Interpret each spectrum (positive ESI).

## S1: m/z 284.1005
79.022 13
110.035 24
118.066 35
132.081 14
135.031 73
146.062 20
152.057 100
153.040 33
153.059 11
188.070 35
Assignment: C10H14N5O5+; most likely C10H13N5O5 as [M+H]+. No structure assigned. Observed at 0.7 min.
Fragment ions: 153.040 C5H5N4O2+ loss of C5H9NO3; 152.057 C5H6N5O+ loss of C5H8O4; 118.066 C8H8N+ loss of C2H6N4O5; 110.035 C4H4N3O+ loss of C6H10N2O4
Chance of each structure for C10H13N5O5 [M+H]+: Guanosine, Nc1nc2c(ncn2C2OC(CO)C(O)C2O)c(=O)[nH]1: 0.34; 7-beta-Ribofuranosylguanine, Nc1nc2ncn(C3OC(CO)C(O)C3O)c2c(=O)[nH]1: 0.04; Crotonoside, Nc1nc(O)nc2c1ncn2C1OC(CO)C(O)C1O: 0.03; something else: 0.59

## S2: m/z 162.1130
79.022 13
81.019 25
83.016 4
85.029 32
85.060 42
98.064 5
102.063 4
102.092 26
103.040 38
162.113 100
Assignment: The ion is C7H16NO3+. Observed at 0.5 min.
Fragment ions: 162.113 C7H16NO3+ precursor; 103.040 C4H7O3+ loss of C3H9N; 102.092 C5H12NO+ loss of C2H4O2; 85.029 C4H5O2+ loss of C3H11NO

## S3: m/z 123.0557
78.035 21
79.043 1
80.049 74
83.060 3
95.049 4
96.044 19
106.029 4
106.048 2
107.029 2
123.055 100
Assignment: [M+H]+ of C6H6N2O, probably Nicotinamide, NC(=O)c1cccnc1. Likely class: Pyridines and derivatives. Observed at 0.6 min.
Fragment ions: 123.055 C6H7N2O+ precursor; 106.029 C6H4NO+ loss of NH3; 96.044 C5H6NO+ loss of HCN; 80.049 C5H6N+ loss of HNCO; 78.035 C5H4N+ loss of CH3NO
Chance of each structure for C6H6N2O [M+H]+: Nicotinamide, NC(=O)c1cccnc1: 0.90; something else: 0.10

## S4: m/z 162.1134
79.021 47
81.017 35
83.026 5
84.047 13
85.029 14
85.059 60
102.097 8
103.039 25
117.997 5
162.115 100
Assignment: The ion is C7H16NO3+. Much of the strong signal is not assigned to this ion. Observed at 0.5 min.

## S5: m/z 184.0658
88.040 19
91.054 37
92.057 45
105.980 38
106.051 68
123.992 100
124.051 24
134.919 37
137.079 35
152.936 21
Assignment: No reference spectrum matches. Formula: undetermined. Observed at 0.6 min.

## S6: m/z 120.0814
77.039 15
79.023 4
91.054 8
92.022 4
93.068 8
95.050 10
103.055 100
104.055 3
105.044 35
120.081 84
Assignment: The ion is C8H10N+. A better scan would help confirm this. Observed at 0.7 min.
Fragment ions: 120.081 C8H10N+ precursor; 103.055 C8H7+ loss of NH3; 91.054 C7H7+ loss of CH3N; 77.039 C6H5+ loss of C2H5N

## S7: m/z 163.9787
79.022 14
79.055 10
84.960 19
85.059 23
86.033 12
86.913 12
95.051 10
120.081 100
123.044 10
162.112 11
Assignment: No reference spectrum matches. Formula: undetermined. Observed at 0.3 min.

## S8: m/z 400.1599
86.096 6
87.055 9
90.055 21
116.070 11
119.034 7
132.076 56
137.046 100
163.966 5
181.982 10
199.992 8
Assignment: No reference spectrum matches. Formula: undetermined. By mass alone: 116.070 C5H10NO2+, 90.055 C3H8NO2+, 87.055 C3H7N2O+, 86.096 C5H12N+. Observed at 0.6 min.

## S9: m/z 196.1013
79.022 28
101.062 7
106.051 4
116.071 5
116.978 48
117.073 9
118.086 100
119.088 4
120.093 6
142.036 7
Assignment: Tentative composition C7H18NO3S+. A better scan would help confirm this. Observed at 0.5 min.
Fragment ions: 118.086 C5H12NO2+ loss of C2H6OS; 117.073 C6H13S+ loss of CH5NO3; 116.071 C5H10NO2+ loss of C2H8OS; 106.051 C3H8NO3+ loss of C4H10S; 101.062 C5H9O2+ loss of C2H9NOS; 79.022 C2H7OS+ loss of C5H11NO2

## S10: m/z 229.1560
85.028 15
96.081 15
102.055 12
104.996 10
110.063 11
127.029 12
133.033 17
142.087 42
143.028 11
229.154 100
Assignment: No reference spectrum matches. Formula: undetermined. By mass alone: 102.055 C4H8NO2+, 96.081 C6H10N+. Observed at 0.6 min.

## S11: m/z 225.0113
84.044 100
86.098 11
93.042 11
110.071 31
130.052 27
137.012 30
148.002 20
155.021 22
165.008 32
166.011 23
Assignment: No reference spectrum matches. Formula candidates: C7H10KN2O2S+ (67% of fragment height). Observed at 0.7 min.

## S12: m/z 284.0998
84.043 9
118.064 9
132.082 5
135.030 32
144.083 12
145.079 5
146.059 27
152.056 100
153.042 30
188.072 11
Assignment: Likely Guanosine, Nc1nc2c(ncn2C2OC(CO)C(O)C2O)c(=O)[nH]1 or a close isomer (C10H13N5O5, [M+H]+). Observed at 0.6 min.
Fragment ions: 153.042 C5H5N4O2+ loss of C5H9NO3; 118.064 C8H8N+ loss of C2H6N4O5
Chance of each structure for C10H13N5O5 [M+H]+: Guanosine, Nc1nc2c(ncn2C2OC(CO)C(O)C2O)c(=O)[nH]1: 0.16; Nc1nc2c(ncn2CC2OC(O)C(O)C2O)c(=O)[nH]1: 0.04; Nc1nc2c(ncn2C2(O)COC(CO)C2O)c(=O)[nH]1: 0.03; something else: 0.77

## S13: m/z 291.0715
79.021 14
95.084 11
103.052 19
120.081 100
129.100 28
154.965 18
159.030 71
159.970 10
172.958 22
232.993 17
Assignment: Tentatively Inosine, O=c1nc[nH]c2c1ncn2C1OC(CO)C(O)C1O (C10H12N4O5, [M+Na]+). Likely class: Purine nucleosides. A better scan would help confirm this. Observed at 0.6 min.
Fragment ions: 120.081 C8H10N+ loss of C2H2N3NaO5
Chance of each structure for C10H12N4O5 [M+Na]+: Inosine, O=c1nc[nH]c2c1ncn2C1OC(CO)C(O)C1O: 0.51; Allopurinol riboside, OCC1OC(n2ncc3c(O)ncnc32)C(O)C1O: 0.04; something else: 0.45

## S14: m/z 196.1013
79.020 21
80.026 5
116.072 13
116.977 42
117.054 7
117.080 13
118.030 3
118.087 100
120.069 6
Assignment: Tentative composition C7H18NO3S+. A better scan would help confirm this. Observed at 0.4 min.
Fragment ions: 118.087 C5H12NO2+ loss of C2H6OS; 117.054 C5H9O3+ loss of C2H9NS; 116.072 C5H10NO2+ loss of C2H8OS; 79.020 C2H7OS+ loss of C5H11NO2

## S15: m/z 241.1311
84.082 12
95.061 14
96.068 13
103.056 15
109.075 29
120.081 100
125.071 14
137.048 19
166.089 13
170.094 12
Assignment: Tentatively Anserine, Cn1cncc1CC(NC(=O)CCN)C(=O)O (C10H16N4O3, [M+H]+). A better scan would help confirm this. Observed at 0.5 min.
Fragment ions: 170.094 C7H12N3O2+ loss of C3H5NO; 125.071 C6H9N2O+ loss of C4H8N2O2; 120.081 C8H10N+ loss of C2H7N3O3; 109.075 C6H9N2+ loss of C4H8N2O3; 103.056 C8H7+ loss of C2H10N4O3; 95.061 C5H7N2+ loss of C5H10N2O3; 84.082 C5H10N+ loss of C5H7N3O3
Chance of each structure for C10H16N4O3 [M+H]+: Anserine, Cn1cncc1CC(NC(=O)CCN)C(=O)O: 0.68; CC(N)C(=O)NC(Cc1cncn1C)C(=O)O: 0.05; something else: 0.27

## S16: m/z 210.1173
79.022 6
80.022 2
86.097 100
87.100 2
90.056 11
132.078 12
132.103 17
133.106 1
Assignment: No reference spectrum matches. Formula candidates: C8H20NO3S+ (89% of fragment height). By mass alone: 90.056 C3H8NO2+, 86.097 C5H12N+. Observed at 0.4 min.

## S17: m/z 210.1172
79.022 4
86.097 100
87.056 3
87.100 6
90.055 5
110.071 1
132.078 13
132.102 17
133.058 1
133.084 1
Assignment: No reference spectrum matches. Formula candidates: C8H20NO3S+ (76% of fragment height). By mass alone: 90.055 C3H8NO2+, 86.097 C5H12N+. Observed at 0.4 min.

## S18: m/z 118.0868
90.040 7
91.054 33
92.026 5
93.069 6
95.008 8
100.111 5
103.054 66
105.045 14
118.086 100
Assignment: The ion is C5H12NO2+. Much of the strong signal is not assigned to this ion. Observed at 0.6 min.

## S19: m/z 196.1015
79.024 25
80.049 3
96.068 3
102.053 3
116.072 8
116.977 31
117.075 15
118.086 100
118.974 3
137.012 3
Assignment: Tentative composition C7H18NO3S+. A better scan would help confirm this. Observed at 0.4 min.
Fragment ions: 118.086 C5H12NO2+ loss of C2H6OS; 117.075 C6H13S+ loss of CH5NO3; 116.072 C5H10NO2+ loss of C2H8OS

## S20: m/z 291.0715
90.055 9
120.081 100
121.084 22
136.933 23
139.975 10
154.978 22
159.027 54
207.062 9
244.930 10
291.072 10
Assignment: Tentatively Inosine, O=c1nc[nH]c2c1ncn2C1OC(CO)C(O)C1O or a related isomer (C10H12N4O5, [M+Na]+). A better scan would help confirm this. Observed at 0.6 min.
Fragment ions: 291.072 C10H12N4NaO5+ precursor; 159.027 C5H4N4NaO+ loss of C5H8O4; 120.081 C8H10N+ loss of C2H2N3NaO5; 90.055 C3H8NO2+
Chance of each structure for C10H12N4O5 [M+Na]+: Inosine, O=c1nc[nH]c2c1ncn2C1OC(CO)C(O)C1O: 0.43; Allopurinol riboside, OCC1OC(n2ncc3c(O)ncnc32)C(O)C1O: 0.04; something else: 0.53

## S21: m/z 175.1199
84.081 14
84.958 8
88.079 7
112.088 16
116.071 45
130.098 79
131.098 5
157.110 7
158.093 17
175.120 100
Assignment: [M+H]+ of C6H14N4O2, probably Arginine, NC(N)=NCCCC(N)C(=O)O. Likely class: Carboxylic acids and derivatives. Observed at 0.3 min.
Fragment ions: 175.120 C6H15N4O2+ precursor; 158.093 C6H12N3O2+ loss of NH3; 157.110 C6H13N4O+ loss of H2O; 130.098 C5H12N3O+ loss of CH3NO; 116.071 C5H10NO2+ loss of CH5N3; 112.088 C5H10N3+ loss of CH5NO2; 84.081 C5H10N+ loss of CH5N3O2
Chance of each structure for C6H14N4O2 [M+H]+: Arginine, NC(N)=NCCCC(N)C(=O)O: 0.88; something else: 0.12

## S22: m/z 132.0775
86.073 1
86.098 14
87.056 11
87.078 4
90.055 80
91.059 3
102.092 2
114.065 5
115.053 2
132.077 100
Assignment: [M+H]+ of C4H9N3O2, probably Creatine, CN(CC(=O)O)C(=N)N. Likely class: Carboxylic acids and derivatives. A better scan would help confirm this. Observed at 0.3 min.
Fragment ions: 132.077 C4H10N3O2+ precursor; 114.065 C4H8N3O+ loss of H2O; 90.055 C3H8NO2+ loss of CH2N2; 87.056 C3H7N2O+ loss of CH3NO
Chance of each structure for C4H9N3O2 [M+H]+: Creatine, CN(CC(=O)O)C(=N)N: 0.79; something else: 0.21

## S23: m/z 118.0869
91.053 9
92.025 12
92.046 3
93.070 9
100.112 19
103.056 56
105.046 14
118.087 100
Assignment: The ion is C5H12NO2+. Much of the strong signal is not assigned to this ion. Observed at 0.5 min.

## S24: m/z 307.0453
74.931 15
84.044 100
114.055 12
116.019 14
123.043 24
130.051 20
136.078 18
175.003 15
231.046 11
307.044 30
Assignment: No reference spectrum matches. Formula: undetermined. Precursor loses C5H8O4 to 175.003. Observed at 0.5 min.

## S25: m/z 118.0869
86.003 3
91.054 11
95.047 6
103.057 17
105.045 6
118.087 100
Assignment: The ion is C5H12NO2+. Observed at 0.5 min.

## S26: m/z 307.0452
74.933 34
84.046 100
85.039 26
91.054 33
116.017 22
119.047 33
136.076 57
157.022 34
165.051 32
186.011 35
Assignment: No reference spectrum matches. Formula: undetermined. By mass alone: 85.039 C3H5N2O+, 84.046 C4H6NO+. Observed at 0.5 min.

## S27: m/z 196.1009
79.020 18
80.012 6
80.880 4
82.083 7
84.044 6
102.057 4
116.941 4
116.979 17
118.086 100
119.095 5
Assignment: Tentative composition C7H18NO3S+. Observed at 0.5 min.
Fragment ions: 118.086 C5H12NO2+ loss of C2H6OS; 84.044 C4H6NO+ loss of C3H12O2S; 79.020 C2H7OS+ loss of C5H11NO2

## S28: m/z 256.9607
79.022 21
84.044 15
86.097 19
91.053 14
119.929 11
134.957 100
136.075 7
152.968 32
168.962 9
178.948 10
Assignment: Reads as inorganic or metal-containing ion. A better scan would help confirm this. Observed at 0.7 min.

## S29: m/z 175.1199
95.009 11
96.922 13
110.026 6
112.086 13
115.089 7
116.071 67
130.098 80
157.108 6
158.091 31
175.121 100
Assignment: [M+H]+ of C6H14N4O2, probably Arginine, NC(N)=NCCCC(N)C(=O)O. Likely class: Carboxylic acids and derivatives. Observed at 0.3 min.
Fragment ions: 175.121 C6H15N4O2+ precursor; 158.091 C6H12N3O2+ loss of NH3; 157.108 C6H13N4O+ loss of H2O; 130.098 C5H12N3O+ loss of CH3NO; 116.071 C5H10NO2+ loss of CH5N3; 112.086 C5H10N3+ loss of CH5NO2
Chance of each structure for C6H14N4O2 [M+H]+: Arginine, NC(N)=NCCCC(N)C(=O)O: 0.87; something else: 0.13

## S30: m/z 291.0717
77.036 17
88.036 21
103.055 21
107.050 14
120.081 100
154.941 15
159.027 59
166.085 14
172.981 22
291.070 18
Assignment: Tentatively Inosine, O=c1nc[nH]c2c1ncn2C1OC(CO)C(O)C1O or a related isomer (C10H12N4O5, [M+Na]+). A better scan would help confirm this. Observed at 0.6 min.
Fragment ions: 291.070 C10H12N4NaO5+ precursor; 159.027 C5H4N4NaO+ loss of C5H8O4; 120.081 C8H10N+ loss of C2H2N3NaO5; 107.050 C7H7O+ loss of C3H5N4NaO4; 103.055 C8H7+ loss of C2H5N4NaO5
Chance of each structure for C10H12N4O5 [M+Na]+: Inosine, O=c1nc[nH]c2c1ncn2C1OC(CO)C(O)C1O: 0.43; Allopurinol riboside, OCC1OC(n2ncc3c(O)ncnc32)C(O)C1O: 0.04; something else: 0.53

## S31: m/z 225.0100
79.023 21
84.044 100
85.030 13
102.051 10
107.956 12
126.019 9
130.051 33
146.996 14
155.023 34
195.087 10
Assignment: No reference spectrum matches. Formula: undetermined. By mass alone: 85.030 C4H5O2+. Observed at 0.7 min.

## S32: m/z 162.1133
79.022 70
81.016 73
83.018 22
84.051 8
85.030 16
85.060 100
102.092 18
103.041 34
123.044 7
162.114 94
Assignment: The ion is C7H16NO3+. Much of the strong signal is not assigned to this ion. Observed at 0.5 min.

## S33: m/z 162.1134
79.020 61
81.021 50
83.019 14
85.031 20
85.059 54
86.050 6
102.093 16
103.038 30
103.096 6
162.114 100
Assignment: The ion is C7H16NO3+. Observed at 0.5 min.

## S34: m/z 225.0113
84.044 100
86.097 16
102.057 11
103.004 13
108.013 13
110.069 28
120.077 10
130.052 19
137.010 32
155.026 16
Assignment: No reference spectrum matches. Formula: undetermined. Observed at 0.6 min.

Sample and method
Sample origin: Mus musculus
Instrument: maXis
Run details: material: footpad tissue
Dataset: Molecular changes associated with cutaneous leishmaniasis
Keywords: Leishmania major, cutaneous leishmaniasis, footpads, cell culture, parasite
